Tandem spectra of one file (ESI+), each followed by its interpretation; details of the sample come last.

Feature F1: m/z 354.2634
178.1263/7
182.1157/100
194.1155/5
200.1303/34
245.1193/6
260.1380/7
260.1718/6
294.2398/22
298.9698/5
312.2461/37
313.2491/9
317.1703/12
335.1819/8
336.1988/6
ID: Ion formula C20H36NO4+; adduct and structure open. Much of the strong signal is not assigned to this ion. Retention time: 6.6 min.

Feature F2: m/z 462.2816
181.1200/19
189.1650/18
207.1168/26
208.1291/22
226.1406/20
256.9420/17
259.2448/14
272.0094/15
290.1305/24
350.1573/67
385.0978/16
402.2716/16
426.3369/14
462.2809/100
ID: Ion formula probably C24H41NNaO6+. A better scan would help confirm this. Retention time: 7.5 min.

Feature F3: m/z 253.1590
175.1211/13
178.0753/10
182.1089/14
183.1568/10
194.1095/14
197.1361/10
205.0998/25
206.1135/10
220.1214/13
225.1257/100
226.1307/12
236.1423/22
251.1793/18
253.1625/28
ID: Ion formula C18H21O+; adduct and structure open. A better scan would help confirm this. Retention time: 7.7 min.

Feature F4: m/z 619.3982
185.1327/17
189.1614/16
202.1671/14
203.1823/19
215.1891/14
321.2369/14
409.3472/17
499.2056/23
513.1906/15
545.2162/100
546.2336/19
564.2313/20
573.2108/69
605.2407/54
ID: Ion formula probably C39H55O6+. Much of the strong signal is not assigned to this ion. Retention time: 7.5 min.

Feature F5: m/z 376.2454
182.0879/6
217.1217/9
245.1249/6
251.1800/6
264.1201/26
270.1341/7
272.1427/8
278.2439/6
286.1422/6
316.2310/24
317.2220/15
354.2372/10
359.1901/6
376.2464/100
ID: Ion formula probably C20H35NNaO4+. A better scan would help confirm this. Retention time: 7.5 min.

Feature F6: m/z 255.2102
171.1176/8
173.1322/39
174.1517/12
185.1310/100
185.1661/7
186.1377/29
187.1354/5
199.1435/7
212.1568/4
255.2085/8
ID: Ion formula probably C19H27+. May be an in-source fragment. Retention time: 7.2 min.

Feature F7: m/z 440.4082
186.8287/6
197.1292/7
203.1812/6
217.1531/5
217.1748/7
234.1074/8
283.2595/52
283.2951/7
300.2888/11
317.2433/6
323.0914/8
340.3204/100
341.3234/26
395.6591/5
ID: Ion formula probably C27H54NO3+. A better scan would help confirm this. (p = 0.80). Retention time: 7.4 min.
Peak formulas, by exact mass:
- 300.2888: C18H38NO2+ (C9H16O lost)
- 340.3204: C21H42NO2+ (C6H12O lost)

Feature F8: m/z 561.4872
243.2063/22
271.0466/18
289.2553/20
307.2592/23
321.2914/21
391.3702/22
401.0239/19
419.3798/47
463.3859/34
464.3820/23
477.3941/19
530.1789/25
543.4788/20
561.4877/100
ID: Ion formula probably C36H65O4+. A better scan would help confirm this. Much of the strong signal is not assigned to this ion. Retention time: 6.9 min.

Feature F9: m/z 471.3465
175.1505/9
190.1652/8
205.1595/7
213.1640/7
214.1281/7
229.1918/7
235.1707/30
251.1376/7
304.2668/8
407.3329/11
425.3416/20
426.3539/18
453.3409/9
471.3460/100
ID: Ion C30H47O4+, likely [M+H]+ of C30H46O4; structure open. Retention time: 6.7 min.

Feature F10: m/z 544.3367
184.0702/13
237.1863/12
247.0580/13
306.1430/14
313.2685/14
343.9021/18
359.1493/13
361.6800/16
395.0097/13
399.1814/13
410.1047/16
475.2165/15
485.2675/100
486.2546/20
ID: Ion formula probably C26H52NNaO7P+. Retention time: 6.7 min.

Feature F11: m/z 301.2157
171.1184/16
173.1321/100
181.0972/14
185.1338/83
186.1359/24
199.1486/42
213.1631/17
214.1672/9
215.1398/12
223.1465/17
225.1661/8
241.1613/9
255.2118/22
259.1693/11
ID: Ion formula C20H29O2+; adduct and structure open. A better scan would help confirm this. Retention time: 7.2 min.

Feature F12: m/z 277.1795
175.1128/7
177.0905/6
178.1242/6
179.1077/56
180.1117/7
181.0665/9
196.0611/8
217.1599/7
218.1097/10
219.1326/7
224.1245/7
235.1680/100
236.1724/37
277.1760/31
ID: Ion formula probably C17H25O3+. A better scan would help confirm this. Retention time: 6.8 min.

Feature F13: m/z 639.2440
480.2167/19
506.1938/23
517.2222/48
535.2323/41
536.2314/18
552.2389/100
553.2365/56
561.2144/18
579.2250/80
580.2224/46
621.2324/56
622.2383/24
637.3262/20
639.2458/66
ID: Ion C35H35N4O8+, likely [M+H]+ of C35H34N4O8; structure open. Likely class: Tetrapyrroles and derivatives. (p = 0.89). Retention time: 7.4 min.
Peak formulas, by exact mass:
- 480.2167: C31H30NO4+ (C4H5N3O4 lost)
- 536.2314: C33H32N2O5+•
- 552.2389: C34H34NO6+ (CHN3O2 lost)
- 561.2144: C33H29N4O5+ (C2H6O3 lost)
- 579.2250: C33H31N4O6+ (C2H4O2 lost)
- 580.2224: C34H32N2O7+•
- 621.2324: C35H33N4O7+ (H2O lost)
- 639.2458: precursor

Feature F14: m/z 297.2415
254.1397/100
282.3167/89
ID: Ion formula probably C18H33O3+. A better scan would help confirm this. Much of the strong signal is not assigned to this ion. Retention time: 7.0 min.

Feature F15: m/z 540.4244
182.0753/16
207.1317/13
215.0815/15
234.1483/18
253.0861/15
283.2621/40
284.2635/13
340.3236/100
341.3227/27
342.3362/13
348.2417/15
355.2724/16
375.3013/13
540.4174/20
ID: Ion formula probably C31H58NO6+. Retention time: 7.6 min.

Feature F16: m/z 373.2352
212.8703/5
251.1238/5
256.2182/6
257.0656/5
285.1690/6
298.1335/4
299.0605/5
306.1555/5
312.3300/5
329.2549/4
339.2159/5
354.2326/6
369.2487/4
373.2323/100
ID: Ion formula probably C21H34NaO4+. This ion alone may not settle the call. Retention time: 6.8 min.

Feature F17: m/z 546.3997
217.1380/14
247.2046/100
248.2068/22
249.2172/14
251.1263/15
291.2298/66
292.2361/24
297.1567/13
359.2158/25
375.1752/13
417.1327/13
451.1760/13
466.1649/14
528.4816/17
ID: Ion C29H56NO8+, likely [M+NH4]+ of C29H52O8; structure open. Retention time: 7.2 min.

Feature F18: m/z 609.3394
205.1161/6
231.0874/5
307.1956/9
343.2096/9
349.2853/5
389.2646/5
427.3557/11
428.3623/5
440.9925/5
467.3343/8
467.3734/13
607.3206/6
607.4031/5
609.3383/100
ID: Ion formula probably C34H50NaO8+. This ion alone may not settle the call. Retention time: 7.5 min.

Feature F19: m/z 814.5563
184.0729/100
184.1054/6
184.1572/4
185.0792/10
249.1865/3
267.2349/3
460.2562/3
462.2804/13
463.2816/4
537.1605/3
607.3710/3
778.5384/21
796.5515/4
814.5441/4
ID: Probably PC 36:4;O2, C44H80NO10P, as [M+H]+. (p = 0.74). Retention time: 7.5 min.
Peak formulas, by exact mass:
- 184.0729: C5H15NO4P+
- 462.2804: C19H45NO9P+
- 778.5384: C44H77NO8P+ (2 H2O lost)
- 796.5515: C44H79NO9P+ (H2O lost)

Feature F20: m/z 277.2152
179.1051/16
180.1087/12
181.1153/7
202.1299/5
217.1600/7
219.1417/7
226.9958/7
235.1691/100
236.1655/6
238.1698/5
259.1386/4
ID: Ion C18H29O2+, likely [M+H]+ of C18H28O2; structure open. A better scan would help confirm this. (p = 0.74). Retention time: 6.8 min.
Peak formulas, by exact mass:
- 235.1691: C15H23O2+ (C3H6 lost)

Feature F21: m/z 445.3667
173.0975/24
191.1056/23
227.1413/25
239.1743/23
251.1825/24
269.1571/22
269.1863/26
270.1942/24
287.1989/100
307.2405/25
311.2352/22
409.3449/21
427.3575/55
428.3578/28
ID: Ion formula C29H49O3+; adduct and structure open. Retention time: 7.2 min.

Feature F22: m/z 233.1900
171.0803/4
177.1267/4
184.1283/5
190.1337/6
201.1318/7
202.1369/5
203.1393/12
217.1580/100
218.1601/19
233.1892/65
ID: Ion C16H25O+, likely [M+H]+ of C16H24O; structure open. A better scan would help confirm this. (p = 0.80). Retention time: 7.2 min.
Peak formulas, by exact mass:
- 177.1267: C12H17O+ (C4H8 lost)
- 217.1580: C15H21O+ (CH4 lost)
- 233.1892: precursor

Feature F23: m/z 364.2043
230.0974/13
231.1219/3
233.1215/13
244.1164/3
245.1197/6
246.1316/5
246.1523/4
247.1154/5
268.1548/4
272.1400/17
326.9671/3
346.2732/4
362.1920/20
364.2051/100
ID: Ion formula probably C27H26N+. A better scan would help confirm this. Retention time: 7.1 min.

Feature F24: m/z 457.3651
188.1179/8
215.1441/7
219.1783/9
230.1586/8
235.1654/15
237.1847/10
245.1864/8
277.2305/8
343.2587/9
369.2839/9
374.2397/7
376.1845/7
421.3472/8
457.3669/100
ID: Ion formula probably C30H49O3+. A better scan would help confirm this. Retention time: 6.9 min.

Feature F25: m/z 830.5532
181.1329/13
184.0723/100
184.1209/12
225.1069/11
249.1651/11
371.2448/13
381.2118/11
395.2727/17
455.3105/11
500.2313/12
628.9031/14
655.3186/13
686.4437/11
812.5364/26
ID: Ion formula C44H81NO11P+; adduct and structure open. Retention time: 7.1 min.

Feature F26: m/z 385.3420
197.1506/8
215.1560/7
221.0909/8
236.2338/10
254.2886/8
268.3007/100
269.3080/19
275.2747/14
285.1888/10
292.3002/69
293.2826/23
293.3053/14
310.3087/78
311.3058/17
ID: Ion formula probably C22H45N2O3+. (p = 0.85). Retention time: 7.2 min.
Peak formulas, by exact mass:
- 268.3007: C18H38N+ (C4H7NO3 lost)
- 292.3002: C20H38N+ (C2H7NO3 lost)
- 293.2826: C20H37O+ (C2H8N2O2 lost)
- 310.3087: C20H40NO+ (C2H5NO2 lost)
- 311.3058: C19H39N2O+ (C3H6O2 lost)

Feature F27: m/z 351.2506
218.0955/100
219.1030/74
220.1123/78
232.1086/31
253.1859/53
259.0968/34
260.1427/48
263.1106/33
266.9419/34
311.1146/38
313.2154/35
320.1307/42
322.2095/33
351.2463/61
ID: Ion formula probably C21H35O4+. A better scan would help confirm this. Retention time: 7.0 min.

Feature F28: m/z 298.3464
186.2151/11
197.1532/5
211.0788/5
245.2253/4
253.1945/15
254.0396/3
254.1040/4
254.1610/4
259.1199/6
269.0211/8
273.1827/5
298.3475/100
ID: Ion formula probably C20H44N+. Retention time: 6.9 min.

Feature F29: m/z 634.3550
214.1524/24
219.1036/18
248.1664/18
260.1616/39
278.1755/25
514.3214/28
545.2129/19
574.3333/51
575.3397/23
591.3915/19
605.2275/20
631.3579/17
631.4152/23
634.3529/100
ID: Ion formula probably C30H48N7O8+. The call may need more than this one scan. (p = 0.54). Retention time: 7.7 min.
Peak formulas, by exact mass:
- 219.1036: C16H13N+•
- 260.1616: C12H18N7+
- 278.1755: C16H24NO3+
- 514.3214: C24H44N5O7+ (C6H4N2O lost)
- 574.3333: C28H44N7O6+ (C2H4O2 lost)
- 575.3397: C28H45N7O6+•
- 634.3529: precursor

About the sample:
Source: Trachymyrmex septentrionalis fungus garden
Instrument: maXis
Method: C18 reversed phase, ESI, maXis Q-TOF
Material: fungus garden
Extract: dichloromethane/methanol
Title: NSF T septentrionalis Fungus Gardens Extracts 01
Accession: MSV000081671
